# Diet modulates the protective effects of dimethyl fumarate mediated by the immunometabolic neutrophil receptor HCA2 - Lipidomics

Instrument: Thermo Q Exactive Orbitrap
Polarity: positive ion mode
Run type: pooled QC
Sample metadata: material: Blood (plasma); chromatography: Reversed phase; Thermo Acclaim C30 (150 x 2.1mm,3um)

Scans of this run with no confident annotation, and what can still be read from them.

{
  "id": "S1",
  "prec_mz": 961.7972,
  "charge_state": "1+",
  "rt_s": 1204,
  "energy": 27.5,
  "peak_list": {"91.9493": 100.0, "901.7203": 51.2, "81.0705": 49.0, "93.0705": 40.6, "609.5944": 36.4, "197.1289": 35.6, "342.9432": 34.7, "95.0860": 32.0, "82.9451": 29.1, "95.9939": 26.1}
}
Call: Tentative composition C61H105N2O6+. This ion alone may not settle the call. Estimated probability 0.71.

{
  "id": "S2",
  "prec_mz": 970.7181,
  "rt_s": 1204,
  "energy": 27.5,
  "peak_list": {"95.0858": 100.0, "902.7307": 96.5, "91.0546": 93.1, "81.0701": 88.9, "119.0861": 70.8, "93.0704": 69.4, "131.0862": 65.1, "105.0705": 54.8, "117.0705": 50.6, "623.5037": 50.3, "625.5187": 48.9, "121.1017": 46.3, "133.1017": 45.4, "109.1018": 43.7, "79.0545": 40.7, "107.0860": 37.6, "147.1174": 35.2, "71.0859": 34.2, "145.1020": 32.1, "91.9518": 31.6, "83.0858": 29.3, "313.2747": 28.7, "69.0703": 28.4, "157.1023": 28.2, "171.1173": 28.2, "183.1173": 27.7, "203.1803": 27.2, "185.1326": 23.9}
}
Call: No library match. Formula: undetermined. Fragments with one fitting formula: 95.0858 C7H11+, 91.0546 C7H7+, 81.0701 C6H9+. Often a marker: 91.0546 (benzyl or tropylium); isomers are possible. The spectrum may be mixed.

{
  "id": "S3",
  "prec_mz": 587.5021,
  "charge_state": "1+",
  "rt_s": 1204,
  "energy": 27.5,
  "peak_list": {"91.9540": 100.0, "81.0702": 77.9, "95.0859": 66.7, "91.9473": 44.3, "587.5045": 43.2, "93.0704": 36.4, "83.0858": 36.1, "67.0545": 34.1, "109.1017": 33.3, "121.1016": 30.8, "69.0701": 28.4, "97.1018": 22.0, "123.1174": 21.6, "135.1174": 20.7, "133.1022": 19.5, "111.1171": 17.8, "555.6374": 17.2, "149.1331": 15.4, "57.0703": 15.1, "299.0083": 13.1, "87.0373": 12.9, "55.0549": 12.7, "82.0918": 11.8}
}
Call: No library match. Formula: undetermined. Fragments with one fitting formula: 95.0859 C7H11+, 93.0704 C7H9+, 81.0702 C6H9+.

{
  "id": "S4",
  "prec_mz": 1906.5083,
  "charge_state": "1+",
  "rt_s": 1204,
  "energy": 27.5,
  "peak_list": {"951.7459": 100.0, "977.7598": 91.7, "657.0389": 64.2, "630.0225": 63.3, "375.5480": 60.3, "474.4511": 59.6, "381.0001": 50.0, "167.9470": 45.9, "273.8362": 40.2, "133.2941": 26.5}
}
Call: Tentative composition C126H201O12+. This ion alone may not settle the call. Some main peaks are unassigned, so the spectrum may be mixed.

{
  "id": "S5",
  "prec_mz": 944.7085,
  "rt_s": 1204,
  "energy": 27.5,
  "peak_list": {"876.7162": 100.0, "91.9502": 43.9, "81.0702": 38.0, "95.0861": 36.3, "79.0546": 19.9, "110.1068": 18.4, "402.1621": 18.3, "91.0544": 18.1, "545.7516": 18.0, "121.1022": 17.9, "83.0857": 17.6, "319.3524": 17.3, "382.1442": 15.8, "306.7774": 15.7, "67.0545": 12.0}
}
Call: Tentative composition C58H99KNO6+. This ion alone may not settle the call. Estimated probability 0.84. The spectrum may be mixed.

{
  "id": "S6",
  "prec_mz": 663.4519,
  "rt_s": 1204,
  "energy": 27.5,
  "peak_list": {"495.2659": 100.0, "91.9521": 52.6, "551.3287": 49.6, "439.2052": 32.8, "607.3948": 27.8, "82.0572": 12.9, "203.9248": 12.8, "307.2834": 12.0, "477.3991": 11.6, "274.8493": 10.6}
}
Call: Assigned ions: 551.3287 C34H48O4P+, 495.2659 C30H40O4P+. [M+H]+ of C42H63O4P; probably Tris(2,4-di-tert-butylphenyl)phosphate, CC(C)(C)c1ccc(OP(=O)(Oc2ccc(C(C)(C)C)cc2C(C)(C)C)Oc2ccc(C(C)(C)C)cc2C(C)(C)C)c(C(C)(C)C)c1 or a near isomer. Estimated probability 0.84.
Chance of each structure for C42H63O4P [M+H]+: Tris(2,4-di-tert-butylphenyl)phosphate, CC(C)(C)c1ccc(OP(=O)(Oc2ccc(C(C)(C)C)cc2C(C)(C)C)Oc2ccc(C(C)(C)C)cc2C(C)(C)C)c(C(C)(C)C)c1: 0.37; tris(3,5-ditert-butylphenyl) phosphate, CC(C)(C)c1cc(OP(=O)(Oc2cc(C(C)(C)C)cc(C(C)(C)C)c2)Oc2cc(C(C)(C)C)cc(C(C)(C)C)c2)cc(C(C)(C)C)c1: 0.04; something else: 0.59

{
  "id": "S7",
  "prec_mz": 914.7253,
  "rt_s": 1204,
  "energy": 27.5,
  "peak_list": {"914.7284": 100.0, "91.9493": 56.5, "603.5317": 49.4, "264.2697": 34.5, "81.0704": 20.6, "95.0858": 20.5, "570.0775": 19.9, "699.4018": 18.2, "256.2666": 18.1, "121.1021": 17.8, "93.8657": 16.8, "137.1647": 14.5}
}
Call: Tentative composition C57H97NNaO6+. This ion alone may not settle the call.

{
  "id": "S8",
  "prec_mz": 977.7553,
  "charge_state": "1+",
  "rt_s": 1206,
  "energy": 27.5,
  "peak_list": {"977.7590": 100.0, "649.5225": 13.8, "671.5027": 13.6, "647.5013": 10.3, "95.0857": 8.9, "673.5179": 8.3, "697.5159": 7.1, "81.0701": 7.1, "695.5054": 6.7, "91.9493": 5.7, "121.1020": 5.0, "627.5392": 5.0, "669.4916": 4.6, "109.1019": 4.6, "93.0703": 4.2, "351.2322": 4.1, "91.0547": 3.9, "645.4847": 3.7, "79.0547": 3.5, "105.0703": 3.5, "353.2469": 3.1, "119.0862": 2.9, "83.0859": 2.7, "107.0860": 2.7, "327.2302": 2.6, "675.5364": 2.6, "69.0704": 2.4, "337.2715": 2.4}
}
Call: Fragments: 627.5392 C41H71O4+, 121.1020 C9H13+, 109.1019 C8H13+, 95.0857 C7H11+, 93.0703 C7H9+, 81.0701 C6H9+. Tentative composition C63H102NaO6+.

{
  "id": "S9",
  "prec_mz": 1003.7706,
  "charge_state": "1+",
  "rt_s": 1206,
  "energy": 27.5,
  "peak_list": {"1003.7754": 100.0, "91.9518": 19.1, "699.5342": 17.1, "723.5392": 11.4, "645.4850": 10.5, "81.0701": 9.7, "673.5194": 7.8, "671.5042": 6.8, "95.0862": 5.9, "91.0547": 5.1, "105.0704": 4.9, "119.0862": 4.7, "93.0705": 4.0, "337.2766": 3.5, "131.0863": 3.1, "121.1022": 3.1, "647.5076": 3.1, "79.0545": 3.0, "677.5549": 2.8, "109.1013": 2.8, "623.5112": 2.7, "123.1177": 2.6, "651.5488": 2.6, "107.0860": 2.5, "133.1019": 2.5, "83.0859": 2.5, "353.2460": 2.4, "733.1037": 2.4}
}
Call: Assigned ions: 95.0862 C7H11+, 91.0547 C7H7+, 81.0701 C6H9+. Tentative composition C65H104NaO6+. Estimated probability 0.68.

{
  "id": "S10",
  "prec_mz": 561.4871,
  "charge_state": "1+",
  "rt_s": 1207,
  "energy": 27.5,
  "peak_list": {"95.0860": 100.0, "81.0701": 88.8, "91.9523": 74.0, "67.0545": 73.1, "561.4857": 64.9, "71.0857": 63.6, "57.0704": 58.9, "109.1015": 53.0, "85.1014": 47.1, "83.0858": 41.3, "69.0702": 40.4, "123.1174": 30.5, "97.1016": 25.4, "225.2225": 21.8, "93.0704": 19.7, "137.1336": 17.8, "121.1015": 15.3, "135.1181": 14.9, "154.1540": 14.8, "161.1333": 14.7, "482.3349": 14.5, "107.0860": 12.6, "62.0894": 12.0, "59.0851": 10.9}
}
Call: The ion is C36H65O4+. A better scan would help confirm this. Estimated probability 0.97.

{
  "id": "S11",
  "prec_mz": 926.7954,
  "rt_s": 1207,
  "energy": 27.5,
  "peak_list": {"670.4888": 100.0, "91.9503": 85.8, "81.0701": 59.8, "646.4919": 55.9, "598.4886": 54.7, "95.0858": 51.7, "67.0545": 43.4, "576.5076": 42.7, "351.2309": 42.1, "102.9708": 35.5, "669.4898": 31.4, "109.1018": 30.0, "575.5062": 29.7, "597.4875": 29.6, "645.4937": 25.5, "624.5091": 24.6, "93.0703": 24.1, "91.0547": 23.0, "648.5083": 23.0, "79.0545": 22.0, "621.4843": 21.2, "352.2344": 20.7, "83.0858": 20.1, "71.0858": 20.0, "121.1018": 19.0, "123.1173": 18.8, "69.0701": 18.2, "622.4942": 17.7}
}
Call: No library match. Formula: undetermined. Fragments with one fitting formula: 95.0858 C7H11+, 81.0701 C6H9+, 67.0545 C5H7+. The spectrum may be mixed.

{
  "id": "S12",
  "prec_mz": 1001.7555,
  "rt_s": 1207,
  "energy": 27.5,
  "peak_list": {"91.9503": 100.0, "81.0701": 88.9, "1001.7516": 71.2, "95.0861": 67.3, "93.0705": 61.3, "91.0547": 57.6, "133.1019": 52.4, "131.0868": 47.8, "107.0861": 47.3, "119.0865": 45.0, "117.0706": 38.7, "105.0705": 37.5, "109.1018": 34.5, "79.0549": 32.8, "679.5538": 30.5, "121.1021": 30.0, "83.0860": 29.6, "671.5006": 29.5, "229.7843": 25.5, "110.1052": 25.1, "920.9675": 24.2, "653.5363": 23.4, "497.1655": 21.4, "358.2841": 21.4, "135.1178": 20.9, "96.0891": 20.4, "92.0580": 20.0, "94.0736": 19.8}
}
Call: The ion is C65H102NaO6+. Likely class: Glycerolipids. This ion alone may not settle the call. Estimated probability 0.97. The spectrum may be mixed.

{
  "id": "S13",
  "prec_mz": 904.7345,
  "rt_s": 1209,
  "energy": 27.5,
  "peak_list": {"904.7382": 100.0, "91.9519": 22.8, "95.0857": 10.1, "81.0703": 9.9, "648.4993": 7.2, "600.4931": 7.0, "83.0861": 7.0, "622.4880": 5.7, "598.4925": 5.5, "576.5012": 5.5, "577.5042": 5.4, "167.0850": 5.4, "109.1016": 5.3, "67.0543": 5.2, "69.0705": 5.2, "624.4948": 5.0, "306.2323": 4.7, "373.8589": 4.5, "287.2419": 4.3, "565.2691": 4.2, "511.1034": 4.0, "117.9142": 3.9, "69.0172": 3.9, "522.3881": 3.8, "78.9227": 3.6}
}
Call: Tentative composition C56H99NNaO6+. This ion alone may not settle the call. Estimated probability 0.90.

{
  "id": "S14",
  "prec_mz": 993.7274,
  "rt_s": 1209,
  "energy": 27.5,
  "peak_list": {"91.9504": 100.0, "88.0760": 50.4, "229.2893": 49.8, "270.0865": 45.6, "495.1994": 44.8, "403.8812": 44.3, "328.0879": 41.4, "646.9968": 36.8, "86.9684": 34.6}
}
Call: The ion is C63H102KO6+. This ion alone may not settle the call. Some main peaks are unassigned, so the spectrum may be mixed.

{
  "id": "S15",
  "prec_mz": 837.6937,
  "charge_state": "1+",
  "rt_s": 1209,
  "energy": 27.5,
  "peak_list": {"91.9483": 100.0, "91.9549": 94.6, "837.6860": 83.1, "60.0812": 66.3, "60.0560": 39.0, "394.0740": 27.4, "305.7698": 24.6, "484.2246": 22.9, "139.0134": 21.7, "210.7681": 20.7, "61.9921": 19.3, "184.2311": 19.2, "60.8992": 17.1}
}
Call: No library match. Formula: undetermined. Fragments with one fitting formula: 139.0134 C5H3N2O3+, 60.0812 C3H10N+.

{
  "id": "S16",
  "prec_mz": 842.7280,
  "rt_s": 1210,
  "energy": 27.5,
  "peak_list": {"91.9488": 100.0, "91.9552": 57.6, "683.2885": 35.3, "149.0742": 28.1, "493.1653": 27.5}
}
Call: Tentative composition C54H97O6+. What was isolated is the M+1 isotope of that ion. The spectrum may be mixed.

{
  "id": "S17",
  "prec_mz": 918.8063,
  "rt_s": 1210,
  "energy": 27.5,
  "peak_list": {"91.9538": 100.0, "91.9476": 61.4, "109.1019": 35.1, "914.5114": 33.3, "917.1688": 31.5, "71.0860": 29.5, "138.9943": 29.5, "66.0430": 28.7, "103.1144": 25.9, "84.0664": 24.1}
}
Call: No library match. Formula: undetermined. Fragments with one fitting formula: 109.1019 C8H13+, 71.0860 C5H11+. The spectrum may be mixed.

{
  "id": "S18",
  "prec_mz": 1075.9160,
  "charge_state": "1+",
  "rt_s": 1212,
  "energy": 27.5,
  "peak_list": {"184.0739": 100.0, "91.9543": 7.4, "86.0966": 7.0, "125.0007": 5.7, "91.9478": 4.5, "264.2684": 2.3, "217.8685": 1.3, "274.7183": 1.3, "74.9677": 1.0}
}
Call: Main product ions: 184.0739 C5H15NO4P+, 86.0966 C5H12N+. [M+H]+ of C65H123N2O7P; a weak lead is CCCCCC=CCC=CCCCCCCCCCCCC(=O)NC(COP(=O)([O-])OCC[N+](C)(C)C)C(C=CCCCCCCCCCCCCC)OC(=O)CCCCCCCCCC=CCCCCCCCC or something close to it. Estimated probability 0.51.

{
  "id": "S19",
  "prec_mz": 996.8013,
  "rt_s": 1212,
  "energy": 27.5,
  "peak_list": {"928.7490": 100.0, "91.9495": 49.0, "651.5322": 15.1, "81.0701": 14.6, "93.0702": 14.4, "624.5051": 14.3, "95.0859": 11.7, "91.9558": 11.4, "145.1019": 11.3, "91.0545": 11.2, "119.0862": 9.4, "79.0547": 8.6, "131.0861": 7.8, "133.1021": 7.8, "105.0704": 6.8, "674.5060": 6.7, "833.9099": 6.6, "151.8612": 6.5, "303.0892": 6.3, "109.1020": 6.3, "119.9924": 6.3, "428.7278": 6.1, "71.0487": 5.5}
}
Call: Main product ions: 651.5322 C43H71O4+, 93.0702 C7H9+, 81.0701 C6H9+. Tentative composition C65H106NO6+.
